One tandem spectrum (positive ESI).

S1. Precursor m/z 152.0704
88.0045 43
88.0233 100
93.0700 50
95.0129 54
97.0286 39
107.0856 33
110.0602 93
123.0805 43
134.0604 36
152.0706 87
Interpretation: Ion formula C8H10NO2+; adduct and structure open. Estimated probability 0.99. RT 3.8 min.
Peaks: 93.0700 C7H9+ (loss of CHNO2); 95.0129 C5H3O2+ (loss of C3H7N); 97.0286 C5H5O2+ (loss of C3H5N); 110.0602 C6H8NO+ (loss of C2H2O); 134.0604 C8H8NO+ (loss of H2O); 152.0706 C8H10NO2+ (precursor)
Candidates for C8H9NO2 [M+H]+, with the chance of each: 1,2,3,6-Tetrahydrophthalimide, O=C1NC(=O)C2CC=CCC12 (0.16); Acetaminophen, CC(=O)Nc1ccc(O)cc1 (0.04); 3-azabicyclo[3.2.2]non-6-ene-2,4-dione, O=C1NC(=O)C2C=CC1CC2 (0.04); not listed (0.76)

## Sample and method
Instrument: Q Exactive
Run type: blank
Method: C18 positive ESI, Q Exactive
Title: Amerindians UrbanizationGradient
Tags: feces, urine, skin, urban
